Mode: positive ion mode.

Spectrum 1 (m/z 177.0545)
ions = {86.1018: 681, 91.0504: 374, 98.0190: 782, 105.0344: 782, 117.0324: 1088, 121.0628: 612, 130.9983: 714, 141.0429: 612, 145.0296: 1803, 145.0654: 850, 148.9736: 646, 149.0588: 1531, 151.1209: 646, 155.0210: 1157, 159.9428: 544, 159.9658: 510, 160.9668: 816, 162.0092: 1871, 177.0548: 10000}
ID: Ion C10H9O3+, likely [M+H]+ of C10H8O3; structure open. Retention time: 1.3 min.

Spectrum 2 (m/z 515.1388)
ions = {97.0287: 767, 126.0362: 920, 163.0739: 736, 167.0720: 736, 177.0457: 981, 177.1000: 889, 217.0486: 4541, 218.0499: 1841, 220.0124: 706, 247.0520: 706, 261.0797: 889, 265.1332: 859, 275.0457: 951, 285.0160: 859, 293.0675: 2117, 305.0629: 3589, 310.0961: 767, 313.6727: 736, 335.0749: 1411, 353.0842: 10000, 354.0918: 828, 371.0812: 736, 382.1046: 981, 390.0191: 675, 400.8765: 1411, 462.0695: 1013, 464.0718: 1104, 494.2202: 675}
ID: The ion is C22H27O14+. This scan alone may not settle the call. Retention time: 1.8 min.
Peaks:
  m/z 371.0812 C12H19O13+
  m/z 353.0842 C16H17O9+
  m/z 335.0749 C16H15O8+
  m/z 305.0629 C15H13O7+
  m/z 293.0675 C7H17O12+
  m/z 261.0797 C7H17O10+
  m/z 217.0486 C12H9O4+
  m/z 163.0739 C10H11O2+
  m/z 97.0287 C5H5O2+

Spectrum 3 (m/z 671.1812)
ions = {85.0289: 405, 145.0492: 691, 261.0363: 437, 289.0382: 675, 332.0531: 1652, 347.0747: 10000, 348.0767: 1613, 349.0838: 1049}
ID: Ion C29H35O18+, likely [M+H]+ of C29H34O18; structure open. Likely class: Flavonoids. Retention time: 2.2 min.
Peaks:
  m/z 349.0838 C24H13O3+
  m/z 347.0747 C17H15O8+
  m/z 289.0382 C7H13O12+
  m/z 261.0363 C13H9O6+
  m/z 145.0492 C6H9O4+
  m/z 85.0289 C4H5O2+
Ranked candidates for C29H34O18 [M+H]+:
  COc1cc(-c2oc3cc(O)c(OC)c(O)c3c(=O)c2OC2OC(COC3OC(CO)C(O)C(O)C3O)C(O)C(O)C2O)ccc1O, p=0.08
  Limocitrin 3-O-sophoroside, COc1cc(-c2oc3c(OC)c(O)cc(O)c3c(=O)c2OC2OC(CO)C(O)C(O)C2OC2OC(CO)C(O)C(O)C2O)ccc1O, p=0.03
  COc1cc(-c2oc3c(OC)c(O)cc(O)c3c(=O)c2OC2OC(COC3OC(CO)C(O)C(O)C3O)C(O)C(O)C2O)ccc1O (in silico), p=0.03
  something else, p=0.86

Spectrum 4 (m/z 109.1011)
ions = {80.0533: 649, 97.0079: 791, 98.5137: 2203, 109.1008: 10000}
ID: The ion is C8H13+. This scan alone may not settle the call. Retention time: 2.2 min.

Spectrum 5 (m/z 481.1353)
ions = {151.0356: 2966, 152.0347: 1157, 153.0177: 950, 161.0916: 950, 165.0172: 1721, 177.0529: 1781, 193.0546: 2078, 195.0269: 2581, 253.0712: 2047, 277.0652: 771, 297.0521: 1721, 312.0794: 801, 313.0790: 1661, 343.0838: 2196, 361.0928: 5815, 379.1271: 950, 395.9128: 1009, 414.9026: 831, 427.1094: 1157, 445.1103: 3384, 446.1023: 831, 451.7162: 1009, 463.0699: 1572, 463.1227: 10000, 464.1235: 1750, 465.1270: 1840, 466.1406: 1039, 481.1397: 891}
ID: Ion formula probably C22H25O12+. This ion alone may not settle the call. Retention time: 2.1 min.
Peaks:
  m/z 463.1227 C22H23O11+ (loss of H2O)
  m/z 445.1103 C22H21O10+ (loss of 2 H2O)
  m/z 361.0928 C18H17O8+
  m/z 343.0838 C11H19O12+
  m/z 253.0712 C12H13O6+
  m/z 195.0269 C9H7O5+
  m/z 177.0529 C10H9O3+
  m/z 165.0172 C8H5O4+
  m/z 153.0177 C7H5O4+

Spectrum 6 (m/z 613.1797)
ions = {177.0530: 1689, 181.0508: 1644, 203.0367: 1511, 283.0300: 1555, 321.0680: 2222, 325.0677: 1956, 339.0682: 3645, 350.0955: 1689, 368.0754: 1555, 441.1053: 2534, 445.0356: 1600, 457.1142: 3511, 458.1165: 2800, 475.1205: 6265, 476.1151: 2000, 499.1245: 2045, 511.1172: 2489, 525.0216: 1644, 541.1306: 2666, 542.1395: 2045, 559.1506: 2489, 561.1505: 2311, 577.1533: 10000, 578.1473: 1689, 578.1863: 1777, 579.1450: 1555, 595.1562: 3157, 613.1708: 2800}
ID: Ion formula probably C27H33O16+. This scan alone may not settle the call. Retention time: 1.5 min.
Peaks:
  m/z 613.1708 C27H33O16+ (precursor)
  m/z 577.1533 C27H29O14+ (loss of 2 H2O)
  m/z 541.1306 C27H25O12+ (loss of H8O4)
  m/z 511.1172 C26H23O11+
  m/z 475.1205 C23H23O11+
  m/z 457.1142 C16H25O15+
  m/z 441.1053 C19H21O12+
  m/z 339.0682 C15H15O9+
  m/z 325.0677 C18H13O6+
  m/z 283.0300 C8H11O11+
  m/z 177.0530 C10H9O3+
Ranked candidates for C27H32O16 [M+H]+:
  O=C(CC(=O)c1c(O)c(C2OC(CO)C(O)C(O)C2O)c(O)c(C2OC(CO)C(O)C(O)C2O)c1O)c1ccc(O)cc1, p=0.32
  something else, p=0.68

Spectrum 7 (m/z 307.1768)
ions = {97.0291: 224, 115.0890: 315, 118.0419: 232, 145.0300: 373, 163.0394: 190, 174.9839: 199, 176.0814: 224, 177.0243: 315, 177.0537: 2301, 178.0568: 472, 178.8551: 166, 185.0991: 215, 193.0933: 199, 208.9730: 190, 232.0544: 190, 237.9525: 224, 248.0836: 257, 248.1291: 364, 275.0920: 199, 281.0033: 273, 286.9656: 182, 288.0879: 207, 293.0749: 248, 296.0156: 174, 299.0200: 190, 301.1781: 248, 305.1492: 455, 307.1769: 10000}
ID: Tentatively Feruloyl agmatine, COc1cc(C=CC(=O)NCCCCNC(=N)N)ccc1O or a related isomer (C15H22N4O3, [M+H]+). Retention time: 1.7 min.

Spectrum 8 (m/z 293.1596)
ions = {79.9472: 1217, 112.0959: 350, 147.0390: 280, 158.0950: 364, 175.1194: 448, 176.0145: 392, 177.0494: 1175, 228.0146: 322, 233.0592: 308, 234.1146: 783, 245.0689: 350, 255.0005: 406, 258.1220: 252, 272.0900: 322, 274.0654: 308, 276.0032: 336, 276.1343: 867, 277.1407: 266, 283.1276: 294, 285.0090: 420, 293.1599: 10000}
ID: The ion is C14H21N4O3+. This scan alone may not settle the call. Retention time: 1.4 min.

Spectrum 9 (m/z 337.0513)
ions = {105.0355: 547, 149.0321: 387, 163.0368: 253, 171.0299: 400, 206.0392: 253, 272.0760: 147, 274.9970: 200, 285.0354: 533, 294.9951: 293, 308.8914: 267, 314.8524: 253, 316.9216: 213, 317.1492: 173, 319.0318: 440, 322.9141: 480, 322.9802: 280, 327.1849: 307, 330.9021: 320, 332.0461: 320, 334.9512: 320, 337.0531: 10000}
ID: The ion is C13H14NaO9+. This ion alone may not settle the call. Retention time: 1.2 min.

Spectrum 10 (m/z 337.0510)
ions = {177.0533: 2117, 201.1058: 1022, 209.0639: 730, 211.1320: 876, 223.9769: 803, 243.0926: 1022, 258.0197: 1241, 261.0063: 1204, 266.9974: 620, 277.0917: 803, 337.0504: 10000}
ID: The ion is C13H14NaO9+. This ion alone may not settle the call. Retention time: 1.7 min.

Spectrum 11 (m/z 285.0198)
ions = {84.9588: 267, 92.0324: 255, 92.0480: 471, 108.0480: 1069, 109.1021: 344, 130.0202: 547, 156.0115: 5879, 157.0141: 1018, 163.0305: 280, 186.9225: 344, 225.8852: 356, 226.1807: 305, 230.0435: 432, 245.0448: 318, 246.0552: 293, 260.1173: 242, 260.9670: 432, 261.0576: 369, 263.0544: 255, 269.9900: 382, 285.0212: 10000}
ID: Tentatively Sulfaclozine, Nc1ccc(S(=O)(=O)Nc2cncc(Cl)n2)cc1 (C10H9ClN4O2S, [M+H]+). Likely class: Benzene and substituted derivatives. This scan alone may not settle the call. Retention time: 2.3 min.
Peaks:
  m/z 285.0212 C10H10ClN4O2S+ (precursor)
  m/z 163.0305 C8H7N2S+
  m/z 156.0115 C6H6NO2S+
  m/z 92.0480 C6H6N+
Ranked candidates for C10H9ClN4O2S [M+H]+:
  Sulfaclozine, Nc1ccc(S(=O)(=O)Nc2cncc(Cl)n2)cc1, p=0.53
  Sulfachloropyridazine, Nc1ccc(S(=O)(=O)Nc2ccc(Cl)nn2)cc1, p=0.29
  sulfachlorpyrazine, Nc1ccc(S(=O)(=O)Nc2cnc(Cl)cn2)cc1, p=0.04
  something else, p=0.14

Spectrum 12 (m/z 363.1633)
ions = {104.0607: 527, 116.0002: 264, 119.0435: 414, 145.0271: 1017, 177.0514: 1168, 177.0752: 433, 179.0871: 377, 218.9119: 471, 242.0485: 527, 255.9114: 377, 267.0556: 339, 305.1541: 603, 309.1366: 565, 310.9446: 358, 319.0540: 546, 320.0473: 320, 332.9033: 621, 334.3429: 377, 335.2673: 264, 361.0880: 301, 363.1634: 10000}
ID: Ion formula probably C15H24N4NaO5+. This ion alone may not settle the call. Retention time: 1.7 min.

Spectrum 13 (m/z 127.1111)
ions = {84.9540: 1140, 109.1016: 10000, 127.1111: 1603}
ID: Ion C8H15O+, likely [M+H]+ of C8H14O; structure open. Retention time: 2.2 min.
Peaks:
  m/z 127.1111 C8H15O+ (precursor)
  m/z 109.1016 C8H13+ (loss of H2O)

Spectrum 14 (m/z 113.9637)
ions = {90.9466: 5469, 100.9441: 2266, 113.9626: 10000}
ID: Likely inorganic or metal-containing ion. This scan alone may not settle the call. Retention time: 2.2 min.

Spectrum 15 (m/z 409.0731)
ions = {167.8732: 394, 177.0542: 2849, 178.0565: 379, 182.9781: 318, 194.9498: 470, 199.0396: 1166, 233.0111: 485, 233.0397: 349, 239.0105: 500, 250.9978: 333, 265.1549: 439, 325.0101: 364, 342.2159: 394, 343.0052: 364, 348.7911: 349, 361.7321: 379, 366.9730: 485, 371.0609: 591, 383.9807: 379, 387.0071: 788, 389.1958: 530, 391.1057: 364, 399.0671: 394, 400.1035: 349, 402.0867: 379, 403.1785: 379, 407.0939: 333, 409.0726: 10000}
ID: The ion is C16H18NaO11+. This scan alone may not settle the call. Retention time: 1.5 min.

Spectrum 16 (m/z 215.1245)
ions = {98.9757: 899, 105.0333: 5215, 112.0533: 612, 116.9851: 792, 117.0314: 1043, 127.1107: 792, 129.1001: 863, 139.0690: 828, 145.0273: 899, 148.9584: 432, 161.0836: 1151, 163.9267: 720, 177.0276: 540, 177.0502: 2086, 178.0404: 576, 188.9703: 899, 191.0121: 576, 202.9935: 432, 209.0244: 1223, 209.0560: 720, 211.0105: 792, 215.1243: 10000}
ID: The ion is C9H20NaO4+. This ion alone may not settle the call. Retention time: 1.6 min.

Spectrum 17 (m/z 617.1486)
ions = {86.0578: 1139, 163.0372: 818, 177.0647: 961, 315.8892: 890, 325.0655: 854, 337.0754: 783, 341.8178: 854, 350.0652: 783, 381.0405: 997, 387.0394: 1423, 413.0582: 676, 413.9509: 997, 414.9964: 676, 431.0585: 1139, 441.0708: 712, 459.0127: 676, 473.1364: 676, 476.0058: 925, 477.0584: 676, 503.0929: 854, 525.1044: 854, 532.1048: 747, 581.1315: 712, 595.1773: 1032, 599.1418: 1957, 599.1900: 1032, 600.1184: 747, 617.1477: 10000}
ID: Ion formula probably C27H30NaO15+. This scan alone may not settle the call. Retention time: 1.8 min.
Peaks:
  m/z 617.1477 C27H30NaO15+ (precursor)
  m/z 525.1044 C26H21O12+ (loss of CH9NaO3)
  m/z 477.0584 C19H18NaO13+
  m/z 473.1364 C22H26NaO10+
  m/z 459.0127 C18H12NaO13+
  m/z 413.0582 C13H17O15+
Ranked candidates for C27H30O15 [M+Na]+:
  Vicenin 2, O=c1cc(-c2ccc(O)cc2)oc2c(C3OC(CO)C(O)C(O)C3O)c(O)c(C3OC(CO)C(O)C(O)C3O)c(O)c12, p=0.25
  O=c1c(-c2ccc(O)cc2)coc2c(C3OC(CO)C(O)C(O)C3O)c(O)c(C3OC(CO)C(O)C(O)C3O)c(O)c12, p=0.04
  something else, p=0.71

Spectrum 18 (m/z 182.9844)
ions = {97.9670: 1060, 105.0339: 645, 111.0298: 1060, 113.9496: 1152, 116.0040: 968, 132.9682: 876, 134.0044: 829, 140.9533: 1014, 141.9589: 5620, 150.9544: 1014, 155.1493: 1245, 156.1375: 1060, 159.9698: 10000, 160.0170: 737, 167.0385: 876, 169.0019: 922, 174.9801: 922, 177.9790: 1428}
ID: Likely inorganic or metal-containing ion. This scan alone may not settle the call. Retention time: 1.9 min.

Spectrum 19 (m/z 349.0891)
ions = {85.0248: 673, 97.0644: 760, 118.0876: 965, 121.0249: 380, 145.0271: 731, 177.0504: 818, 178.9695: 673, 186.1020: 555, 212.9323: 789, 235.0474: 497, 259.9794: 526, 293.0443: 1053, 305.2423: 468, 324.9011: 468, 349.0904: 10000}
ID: The ion is C15H18NaO8+. This ion alone may not settle the call. Retention time: 1.5 min.

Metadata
Source: Citrus sinensis
Acquired on: maXis 4G
Study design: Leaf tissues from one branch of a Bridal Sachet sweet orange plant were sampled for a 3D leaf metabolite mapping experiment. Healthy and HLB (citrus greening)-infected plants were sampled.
Run details: extract: ethanol (100%); material: leaf
Dataset: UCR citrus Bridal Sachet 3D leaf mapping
Keywords: citrus, orange, HLB, greening, leaf
